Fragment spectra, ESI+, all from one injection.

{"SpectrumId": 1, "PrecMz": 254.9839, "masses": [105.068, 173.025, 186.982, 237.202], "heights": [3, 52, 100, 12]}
Probably not a sample metabolite as such: salt cluster ion, C5H7O6Na4+. A better scan would help confirm this. tR 2004 s.

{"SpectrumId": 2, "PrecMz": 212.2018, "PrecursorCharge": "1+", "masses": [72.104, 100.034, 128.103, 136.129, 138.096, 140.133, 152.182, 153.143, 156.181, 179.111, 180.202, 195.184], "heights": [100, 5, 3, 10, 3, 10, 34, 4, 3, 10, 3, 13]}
Best ion formula, uncertain: C13H26NO+. A better scan would help confirm this. Some main peaks are unassigned, so the spectrum may be mixed. tR 2005 s.

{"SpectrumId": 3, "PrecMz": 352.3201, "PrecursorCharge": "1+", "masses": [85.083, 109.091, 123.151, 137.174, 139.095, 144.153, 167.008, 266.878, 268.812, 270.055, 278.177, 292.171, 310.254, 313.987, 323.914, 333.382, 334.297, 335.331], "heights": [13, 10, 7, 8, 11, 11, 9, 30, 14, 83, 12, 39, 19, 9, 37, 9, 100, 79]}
Best ion formula, uncertain: C20H43NNaO2+. Another ion of the same compound would help confirm this. Some main peaks are unassigned, so the spectrum may be mixed. tR 2006 s.

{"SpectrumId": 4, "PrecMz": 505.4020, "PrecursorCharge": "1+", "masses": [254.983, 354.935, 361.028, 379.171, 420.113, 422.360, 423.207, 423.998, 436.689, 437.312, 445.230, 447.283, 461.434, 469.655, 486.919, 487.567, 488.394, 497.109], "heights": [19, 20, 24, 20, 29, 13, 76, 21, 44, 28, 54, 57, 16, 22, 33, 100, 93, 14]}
Best ion formula, uncertain: C30H53N2O4+. A better scan would help confirm this. Some main peaks are unassigned, so the spectrum may be mixed. tR 2007 s.

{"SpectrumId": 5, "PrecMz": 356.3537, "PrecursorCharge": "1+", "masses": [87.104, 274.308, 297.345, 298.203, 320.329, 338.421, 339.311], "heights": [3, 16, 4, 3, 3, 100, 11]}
The ion is C22H46NO2+. Some main peaks are unassigned, so the spectrum may be mixed. tR 2008 s.

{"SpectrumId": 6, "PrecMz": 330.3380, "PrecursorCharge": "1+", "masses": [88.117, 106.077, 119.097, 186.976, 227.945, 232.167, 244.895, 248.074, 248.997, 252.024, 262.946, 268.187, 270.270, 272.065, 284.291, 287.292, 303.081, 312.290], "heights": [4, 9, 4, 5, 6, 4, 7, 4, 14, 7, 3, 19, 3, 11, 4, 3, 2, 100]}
Best ion formula, uncertain: C20H44NO2+. Some main peaks are unassigned, so the spectrum may be mixed. tR 2008 s.

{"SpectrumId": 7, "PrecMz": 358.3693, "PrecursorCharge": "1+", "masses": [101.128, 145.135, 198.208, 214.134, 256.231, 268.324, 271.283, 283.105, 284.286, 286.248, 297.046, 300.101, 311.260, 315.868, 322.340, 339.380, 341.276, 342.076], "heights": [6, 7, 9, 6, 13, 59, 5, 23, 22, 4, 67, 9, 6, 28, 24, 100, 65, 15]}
Best ion formula, uncertain: C22H48NO2+. tR 2009 s.

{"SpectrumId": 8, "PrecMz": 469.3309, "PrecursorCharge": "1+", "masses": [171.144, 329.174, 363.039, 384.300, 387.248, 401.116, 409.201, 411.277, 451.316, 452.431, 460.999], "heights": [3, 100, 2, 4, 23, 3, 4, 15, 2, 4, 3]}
Ion C28H46NaO4+, likely [M+Na]+ of C28H46O4; structure open. Class: Benzene and substituted derivatives. tR 2010 s.
Peak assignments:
- 329.174 C18H26NaO4+
Structure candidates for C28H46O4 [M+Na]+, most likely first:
- bis(2-propylheptyl) benzene-1,2-dicarboxylate, CCCCCC(CCC)COC(=O)c1ccccc1C(=O)OCC(CCC)CCCCC 0.06
- Didecyl phthalate, CCCCCCCCCCOC(=O)c1ccccc1C(=O)OCCCCCCCCCC 0.03
- bis(5-methyl-2-propan-2-ylhexyl) benzene-1,2-dicarboxylate, CC(C)CCC(COC(=O)c1ccccc1C(=O)OCC(CCC(C)C)C(C)C)C(C)C 0.03
- other 0.88

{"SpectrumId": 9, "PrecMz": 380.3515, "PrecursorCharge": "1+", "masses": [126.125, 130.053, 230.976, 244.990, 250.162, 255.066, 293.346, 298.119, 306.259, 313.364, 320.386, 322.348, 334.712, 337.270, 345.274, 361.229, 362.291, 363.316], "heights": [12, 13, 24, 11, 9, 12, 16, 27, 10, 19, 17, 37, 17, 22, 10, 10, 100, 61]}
Best ion formula, uncertain: C22H47NNaO2+. Another ion of the same compound would help confirm this. Some main peaks are unassigned, so the spectrum may be mixed. tR 2011 s.

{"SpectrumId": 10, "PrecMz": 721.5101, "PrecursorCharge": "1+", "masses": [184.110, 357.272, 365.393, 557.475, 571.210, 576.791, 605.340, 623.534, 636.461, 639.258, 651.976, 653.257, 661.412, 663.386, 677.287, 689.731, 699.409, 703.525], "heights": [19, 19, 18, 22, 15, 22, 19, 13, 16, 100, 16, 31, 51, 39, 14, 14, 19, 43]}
Precursor loses H3PO4 to 623.534. tR 2011 s.

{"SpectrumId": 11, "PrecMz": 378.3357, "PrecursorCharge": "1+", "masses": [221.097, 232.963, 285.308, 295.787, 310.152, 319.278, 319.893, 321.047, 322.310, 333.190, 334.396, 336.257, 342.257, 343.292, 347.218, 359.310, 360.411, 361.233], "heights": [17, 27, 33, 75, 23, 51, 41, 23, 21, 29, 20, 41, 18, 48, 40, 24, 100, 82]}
The ion is C22H45NNaO2+. Another ion of the same compound would help confirm this. Some main peaks are unassigned, so the spectrum may be mixed. tR 2013 s.

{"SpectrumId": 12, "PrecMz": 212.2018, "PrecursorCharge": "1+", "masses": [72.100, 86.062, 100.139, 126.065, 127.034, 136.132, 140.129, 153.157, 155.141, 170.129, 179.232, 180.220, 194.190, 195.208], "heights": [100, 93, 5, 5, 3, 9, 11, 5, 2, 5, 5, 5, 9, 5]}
Best ion formula, uncertain: C13H26NO+. Some main peaks are unassigned, so the spectrum may be mixed. tR 2015 s.

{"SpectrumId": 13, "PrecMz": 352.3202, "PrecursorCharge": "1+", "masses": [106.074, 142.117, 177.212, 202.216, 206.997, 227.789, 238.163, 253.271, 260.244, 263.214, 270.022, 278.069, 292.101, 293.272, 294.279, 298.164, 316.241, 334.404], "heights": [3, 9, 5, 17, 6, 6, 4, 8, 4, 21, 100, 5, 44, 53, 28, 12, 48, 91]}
Best ion formula, uncertain: C20H43NNaO2+. Another ion of the same compound would help confirm this. Some main peaks are unassigned, so the spectrum may be mixed. tR 2016 s.

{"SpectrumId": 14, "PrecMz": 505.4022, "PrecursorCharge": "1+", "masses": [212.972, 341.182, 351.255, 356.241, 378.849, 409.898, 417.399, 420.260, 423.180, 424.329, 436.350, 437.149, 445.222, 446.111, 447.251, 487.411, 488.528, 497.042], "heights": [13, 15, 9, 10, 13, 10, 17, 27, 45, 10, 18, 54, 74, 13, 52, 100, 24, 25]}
Best ion formula, uncertain: C30H53N2O4+. A better scan would help confirm this. Some main peaks are unassigned, so the spectrum may be mixed. tR 2019 s.

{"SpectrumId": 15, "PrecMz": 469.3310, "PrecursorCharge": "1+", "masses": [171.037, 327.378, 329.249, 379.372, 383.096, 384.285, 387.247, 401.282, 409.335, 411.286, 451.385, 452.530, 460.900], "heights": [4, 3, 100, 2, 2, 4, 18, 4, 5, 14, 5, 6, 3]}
Ion C28H46NaO4+, likely [M+Na]+ of C28H46O4; structure open. Class: Benzene and substituted derivatives. A better scan would help confirm this. tR 2020 s.
Peak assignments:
- 329.249 C22H33O2+
- 409.335 C25H45O4+

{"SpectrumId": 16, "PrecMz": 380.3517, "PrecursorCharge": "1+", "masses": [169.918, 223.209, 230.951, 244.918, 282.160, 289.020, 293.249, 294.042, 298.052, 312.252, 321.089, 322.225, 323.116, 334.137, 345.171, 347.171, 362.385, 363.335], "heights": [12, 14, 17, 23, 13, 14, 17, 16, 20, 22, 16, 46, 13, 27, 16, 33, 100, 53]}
Best ion formula, uncertain: C22H47NNaO2+. Another ion of the same compound would help confirm this. Some main peaks are unassigned, so the spectrum may be mixed. tR 2020 s.

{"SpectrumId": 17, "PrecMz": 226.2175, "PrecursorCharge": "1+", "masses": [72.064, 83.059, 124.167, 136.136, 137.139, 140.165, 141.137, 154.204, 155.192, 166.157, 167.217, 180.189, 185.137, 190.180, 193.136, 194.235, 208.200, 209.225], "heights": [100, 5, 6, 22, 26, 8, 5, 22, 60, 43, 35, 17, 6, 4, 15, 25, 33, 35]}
Best ion formula, uncertain: C14H28NO+. A better scan would help confirm this. Some main peaks are unassigned, so the spectrum may be mixed. tR 2023 s.

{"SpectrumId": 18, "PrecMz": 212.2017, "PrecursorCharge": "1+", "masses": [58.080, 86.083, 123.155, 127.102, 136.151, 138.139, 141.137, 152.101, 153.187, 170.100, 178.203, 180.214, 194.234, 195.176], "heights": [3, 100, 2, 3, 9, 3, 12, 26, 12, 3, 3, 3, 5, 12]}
Best ion formula, uncertain: C13H26NO+. Some main peaks are unassigned, so the spectrum may be mixed. tR 2025 s.

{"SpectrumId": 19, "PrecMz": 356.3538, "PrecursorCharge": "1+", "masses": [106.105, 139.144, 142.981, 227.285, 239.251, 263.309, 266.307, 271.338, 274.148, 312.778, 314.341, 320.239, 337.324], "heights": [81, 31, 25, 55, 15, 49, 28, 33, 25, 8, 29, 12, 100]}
The ion is C22H46NO2+. tR 2027 s.

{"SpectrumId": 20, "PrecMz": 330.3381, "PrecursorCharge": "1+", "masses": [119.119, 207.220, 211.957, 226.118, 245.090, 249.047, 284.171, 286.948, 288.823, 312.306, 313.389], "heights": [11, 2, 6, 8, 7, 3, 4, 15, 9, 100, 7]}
Best ion formula, uncertain: C20H44NO2+. Some main peaks are unassigned, so the spectrum may be mixed. tR 2028 s.

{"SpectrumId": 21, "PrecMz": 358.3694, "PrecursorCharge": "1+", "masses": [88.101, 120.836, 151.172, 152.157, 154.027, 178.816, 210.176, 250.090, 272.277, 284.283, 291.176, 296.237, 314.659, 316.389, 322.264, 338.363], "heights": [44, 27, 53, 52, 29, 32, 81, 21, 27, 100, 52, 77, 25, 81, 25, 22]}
Best ion formula, uncertain: C22H48NO2+. tR 2028 s.

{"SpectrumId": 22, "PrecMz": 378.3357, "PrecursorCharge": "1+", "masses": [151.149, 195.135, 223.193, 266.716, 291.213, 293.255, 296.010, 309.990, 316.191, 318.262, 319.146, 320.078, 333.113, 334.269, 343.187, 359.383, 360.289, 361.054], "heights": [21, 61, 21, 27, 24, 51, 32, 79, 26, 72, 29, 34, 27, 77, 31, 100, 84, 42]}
Best ion formula, uncertain: C22H45NNaO2+. Another ion of the same compound would help confirm this. Some main peaks are unassigned, so the spectrum may be mixed. tR 2032 s.

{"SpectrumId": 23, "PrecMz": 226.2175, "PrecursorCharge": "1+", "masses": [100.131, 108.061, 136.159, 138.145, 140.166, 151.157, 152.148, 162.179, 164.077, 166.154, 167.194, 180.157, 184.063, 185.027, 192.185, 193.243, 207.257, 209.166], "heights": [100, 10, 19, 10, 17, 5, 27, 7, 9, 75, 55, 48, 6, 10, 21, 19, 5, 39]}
Best ion formula, uncertain: C14H28NO+. A better scan would help confirm this. Some main peaks are unassigned, so the spectrum may be mixed. tR 2033 s.

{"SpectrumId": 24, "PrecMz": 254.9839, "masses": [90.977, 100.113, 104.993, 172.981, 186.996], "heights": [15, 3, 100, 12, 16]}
Probably not a sample metabolite as such: salt cluster ion, C5H7O6Na4+. tR 2033 s.

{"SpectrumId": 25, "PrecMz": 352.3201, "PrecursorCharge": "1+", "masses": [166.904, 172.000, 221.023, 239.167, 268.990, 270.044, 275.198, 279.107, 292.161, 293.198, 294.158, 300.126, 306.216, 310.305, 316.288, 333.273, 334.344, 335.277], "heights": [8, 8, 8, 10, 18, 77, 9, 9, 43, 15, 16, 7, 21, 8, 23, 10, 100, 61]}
Best ion formula, uncertain: C20H43NNaO2+. Another ion of the same compound would help confirm this. Some main peaks are unassigned, so the spectrum may be mixed. tR 2035 s.

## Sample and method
Source: Homo sapiens
MS platform: LTQ Orbitrap Velos
Study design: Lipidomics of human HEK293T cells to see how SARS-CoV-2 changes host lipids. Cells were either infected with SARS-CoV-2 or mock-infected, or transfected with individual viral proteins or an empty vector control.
Treatment: viral protein NSP11 plasmid
Strain: HEK293T
Material: cells
Time: 48 h
Project: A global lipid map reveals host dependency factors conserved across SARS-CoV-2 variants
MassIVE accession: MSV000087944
